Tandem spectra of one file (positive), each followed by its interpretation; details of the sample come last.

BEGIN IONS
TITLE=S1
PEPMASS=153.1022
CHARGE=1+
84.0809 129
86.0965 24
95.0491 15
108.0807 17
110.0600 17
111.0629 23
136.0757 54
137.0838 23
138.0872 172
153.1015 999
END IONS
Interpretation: Likely formula C8H12N2O ([M+H]+, ion C8H13N2O+). Estimated probability 0.86. Retention 43 s.
Peak assignments: 84.0809 C5H10N+ (C3H3NO lost); 86.0965 C5H12N+ (C3HNO lost); 95.0491 C6H7O+ (C2H6N2 lost); 108.0807 C7H10N+ (CH3NO lost); 110.0600 C6H8NO+ (C2H5N lost); 136.0757 C8H10NO+ (NH3 lost); 137.0838 C8H11NO+•; 153.1015 precursor

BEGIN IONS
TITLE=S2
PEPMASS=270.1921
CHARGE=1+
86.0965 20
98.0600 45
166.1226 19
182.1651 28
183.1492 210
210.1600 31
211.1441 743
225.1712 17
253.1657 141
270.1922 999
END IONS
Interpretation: [M+H]+ of C12H23N5O2; a weak lead is cyclo(L-Leu-Arg), CC(C)CC1NC(=O)C(CCCNC(=N)N)NC1=O or something close to it. Class: Carboxylic acids and derivatives. Estimated probability 0.51. Retention 42 s.
Peak assignments: 98.0600 C5H8NO+; 183.1492 C10H19N2O+ (C2H5N3O lost); 210.1600 C11H20N3O+ (CH4N2O lost); 211.1441 C11H19N2O2+ (CH5N3 lost); 253.1657 C12H21N4O2+ (NH3 lost); 270.1922 precursor
Possible structures for C12H23N5O2 [M+H]+ (probability): cyclo(L-Leu-Arg), CC(C)CC1NC(=O)C(CCCNC(=N)N)NC1=O, p=36%; CCC(C)C1NC(=O)C(CCCNC(=N)N)NC1=O (in silico), p=8%; other, p=56%

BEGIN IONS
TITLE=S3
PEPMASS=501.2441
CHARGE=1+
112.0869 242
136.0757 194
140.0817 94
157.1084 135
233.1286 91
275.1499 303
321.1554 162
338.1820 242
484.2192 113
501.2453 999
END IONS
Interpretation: [M+H]+ of C24H32N6O6; probably Arg-Tyr-Tyr, NC(N)=NCCCC(N)C(=O)NC(Cc1ccc(O)cc1)C(=O)NC(Cc1ccc(O)cc1)C(=O)O or a near isomer. Class: Polypeptides. Estimated probability 0.73. Retention 40 s.
Peak assignments: 112.0869 C5H10N3+; 136.0757 C8H10NO+; 140.0817 C6H10N3O+; 157.1084 C6H13N4O+; 233.1286 C13H17N2O2+; 321.1554 C15H21N4O4+; 338.1820 C15H24N5O4+; 484.2192 C24H30N5O6+ (NH3 lost); 501.2453 precursor
Possible structures for C24H32N6O6 [M+H]+ (probability): Arg-Tyr-Tyr, NC(N)=NCCCC(N)C(=O)NC(Cc1ccc(O)cc1)C(=O)NC(Cc1ccc(O)cc1)C(=O)O, p=73%; Tyr-Arg-Tyr, NC(N)=NCCCC(NC(=O)C(N)Cc1ccc(O)cc1)C(=O)NC(Cc1ccc(O)cc1)C(=O)O, p=5%; other, p=22%

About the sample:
Source: Homo sapiens
Mass spectrometer: Q Exactive
Study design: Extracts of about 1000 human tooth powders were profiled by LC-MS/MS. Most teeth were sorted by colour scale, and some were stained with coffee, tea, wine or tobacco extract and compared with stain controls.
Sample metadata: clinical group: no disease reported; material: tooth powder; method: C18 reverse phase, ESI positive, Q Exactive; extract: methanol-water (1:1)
Data set: phase2 1000 teeth
MassIVE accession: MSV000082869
